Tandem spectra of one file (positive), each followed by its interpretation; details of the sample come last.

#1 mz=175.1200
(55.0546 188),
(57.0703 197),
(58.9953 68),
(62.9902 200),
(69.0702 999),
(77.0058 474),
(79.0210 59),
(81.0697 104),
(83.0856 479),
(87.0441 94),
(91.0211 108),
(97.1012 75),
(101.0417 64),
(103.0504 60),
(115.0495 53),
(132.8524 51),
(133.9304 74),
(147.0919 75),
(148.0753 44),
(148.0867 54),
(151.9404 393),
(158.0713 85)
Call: Low-mass fragments fit 103.0504 C3H7N2O2+, 97.1012 C7H13+, 83.0856 C6H11+, 81.0697 C6H9+, 69.0702 C5H9+, 57.0703 C4H9+, 55.0546 C4H7+. Retention 366 s.

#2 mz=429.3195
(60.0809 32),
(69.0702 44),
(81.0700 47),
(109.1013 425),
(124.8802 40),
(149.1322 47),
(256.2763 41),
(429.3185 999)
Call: Low-mass fragments fit 149.1322 C11H17+, 109.1013 C8H13+, 81.0700 C6H9+, 69.0702 C5H9+, 60.0809 C3H10N+. Ranked ion formulas (unconfirmed): C24H45O6+ 0.12. Retention 366 s.

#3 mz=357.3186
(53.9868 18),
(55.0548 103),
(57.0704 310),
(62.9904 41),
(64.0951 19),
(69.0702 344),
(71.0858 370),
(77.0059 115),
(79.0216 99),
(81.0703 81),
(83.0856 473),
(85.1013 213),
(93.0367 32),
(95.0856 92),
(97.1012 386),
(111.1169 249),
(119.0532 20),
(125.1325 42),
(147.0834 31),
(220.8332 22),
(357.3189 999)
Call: Low-mass fragments fit 125.1325 C9H17+, 111.1169 C8H15+, 97.1012 C7H13+, 95.0856 C7H11+, 85.1013 C6H13+, 83.0856 C6H11+, 81.0703 C6H9+, 71.0858 C5H11+, 69.0702 C5H9+, 57.0704 C4H9+, 55.0548 C4H7+. Ranked ion formulas (unconfirmed): C22H45OS+ 0.14. Retention 367 s.

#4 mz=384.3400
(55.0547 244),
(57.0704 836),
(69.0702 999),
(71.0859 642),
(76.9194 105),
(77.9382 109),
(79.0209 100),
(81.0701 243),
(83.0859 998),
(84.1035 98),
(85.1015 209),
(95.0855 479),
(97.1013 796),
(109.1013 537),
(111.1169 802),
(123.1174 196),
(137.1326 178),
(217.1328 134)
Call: Low-mass fragments fit 137.1326 C10H17+, 123.1174 C9H15+, 111.1169 C8H15+, 109.1013 C8H13+, 97.1013 C7H13+, 95.0855 C7H11+, 85.1015 C6H13+, 83.0859 C6H11+, 81.0701 C6H9+, 71.0859 C5H11+, 69.0702 C5H9+, 57.0704 C4H9+, 55.0547 C4H7+. Retention 373 s.

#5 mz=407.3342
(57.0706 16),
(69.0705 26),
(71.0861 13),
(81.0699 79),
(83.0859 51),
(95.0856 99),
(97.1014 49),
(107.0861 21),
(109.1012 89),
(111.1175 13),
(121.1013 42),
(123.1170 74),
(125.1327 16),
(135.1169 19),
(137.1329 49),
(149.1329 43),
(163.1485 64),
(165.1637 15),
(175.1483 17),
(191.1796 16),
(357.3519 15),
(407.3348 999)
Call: C26H47OS+; most likely C26H46OS as [M+H]+. No structure assigned. Retention 374 s.
Annotated peaks: 57.0706 C4H9+; 69.0705 C5H9+; 71.0861 C5H11+; 81.0699 C6H9+; 83.0859 C6H11+; 95.0856 C7H11+; 97.1014 C7H13+; 107.0861 C8H11+; 109.1012 C8H13+; 111.1175 C8H15+; 121.1013 C9H13+; 123.1170 C9H15+; 125.1327 C9H17+; 135.1169 C10H15+; 137.1329 C10H17+; 149.1329 C11H17+; 163.1485 C12H19+; 165.1637 C12H21+; 175.1483 C13H19+; 191.1796 C14H23+; 357.3519 C26H45+ (H2OS lost); 407.3348 precursor

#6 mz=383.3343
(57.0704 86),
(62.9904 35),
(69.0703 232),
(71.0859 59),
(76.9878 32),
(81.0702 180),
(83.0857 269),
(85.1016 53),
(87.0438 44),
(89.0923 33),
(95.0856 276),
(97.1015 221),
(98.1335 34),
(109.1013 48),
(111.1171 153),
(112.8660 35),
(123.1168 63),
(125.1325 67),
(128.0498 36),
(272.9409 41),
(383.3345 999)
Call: Ranked ion formulas (unconfirmed): C24H47OS+ 0.58. Assuming C24H47OS+: peaks explained: 125.1325 C9H17+, 123.1168 C9H15+, 111.1171 C8H15+, 109.1013 C8H13+, 97.1015 C7H13+, 95.0856 C7H11+, 85.1016 C6H13+, 83.0857 C6H11+, 81.0702 C6H9+, 71.0859 C5H11+, 69.0703 C5H9+, 62.9904 CH3OS+, 57.0704 C4H9+. Retention 377 s.

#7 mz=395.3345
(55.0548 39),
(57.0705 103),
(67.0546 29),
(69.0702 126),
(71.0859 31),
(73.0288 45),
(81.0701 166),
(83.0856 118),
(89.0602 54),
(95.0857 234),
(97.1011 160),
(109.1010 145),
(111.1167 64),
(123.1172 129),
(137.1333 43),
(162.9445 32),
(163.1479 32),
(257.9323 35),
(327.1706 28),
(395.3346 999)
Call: Low-mass fragments fit 163.1479 C12H19+, 137.1333 C10H17+, 123.1172 C9H15+, 111.1167 C8H15+, 109.1010 C8H13+, 97.1011 C7H13+, 95.0857 C7H11+, 89.0602 C4H9O2+, 83.0856 C6H11+, 81.0701 C6H9+, 73.0288 C3H5O2+, 71.0859 C5H11+, 69.0702 C5H9+, 67.0546 C5H7+, 57.0705 C4H9+, 55.0548 C4H7+. Ranked ion formulas (unconfirmed): C25H47OS+ 0.11. Retention 379 s.

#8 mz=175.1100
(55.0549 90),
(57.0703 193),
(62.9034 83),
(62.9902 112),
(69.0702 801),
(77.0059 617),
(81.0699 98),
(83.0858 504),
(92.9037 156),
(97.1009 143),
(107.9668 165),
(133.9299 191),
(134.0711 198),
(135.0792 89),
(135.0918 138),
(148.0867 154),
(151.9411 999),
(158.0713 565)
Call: Low-mass fragments fit 148.0867 C8H10N3+, 135.0918 C8H11N2+, 134.0711 C7H8N3+, 97.1009 C7H13+, 83.0858 C6H11+, 81.0699 C6H9+, 69.0702 C5H9+, 57.0703 C4H9+, 55.0549 C4H7+. Retention 441 s.

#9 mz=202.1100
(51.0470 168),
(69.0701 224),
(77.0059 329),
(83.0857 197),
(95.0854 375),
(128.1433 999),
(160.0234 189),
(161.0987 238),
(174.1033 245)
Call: Low-mass fragments fit 95.0854 C7H11+, 83.0857 C6H11+, 69.0701 C5H9+. Retention 443 s.

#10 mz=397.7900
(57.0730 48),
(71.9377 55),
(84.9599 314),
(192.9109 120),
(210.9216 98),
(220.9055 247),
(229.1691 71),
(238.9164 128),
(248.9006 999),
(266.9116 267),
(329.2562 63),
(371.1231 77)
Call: Likely inorganic or metal-containing ion. Retention 508 s.

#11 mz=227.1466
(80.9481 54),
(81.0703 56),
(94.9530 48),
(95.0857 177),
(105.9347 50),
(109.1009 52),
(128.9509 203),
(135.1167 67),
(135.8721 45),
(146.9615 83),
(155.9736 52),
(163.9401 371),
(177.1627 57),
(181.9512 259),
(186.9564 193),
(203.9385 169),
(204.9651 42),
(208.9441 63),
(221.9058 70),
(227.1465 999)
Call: Ion formula probably C13H23OS+. This spectrum alone may not be enough to confirm it. Much of the strong signal is not assigned to this ion. Retention 543 s.

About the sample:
Source given for the study: environmental samples
Instrument: Q Exactive
Study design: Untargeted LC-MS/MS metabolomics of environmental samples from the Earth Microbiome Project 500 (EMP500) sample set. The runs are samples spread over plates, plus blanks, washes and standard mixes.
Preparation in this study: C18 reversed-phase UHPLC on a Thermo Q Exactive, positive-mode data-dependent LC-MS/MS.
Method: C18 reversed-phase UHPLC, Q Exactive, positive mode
Data set: EMP 500 Metabolomics
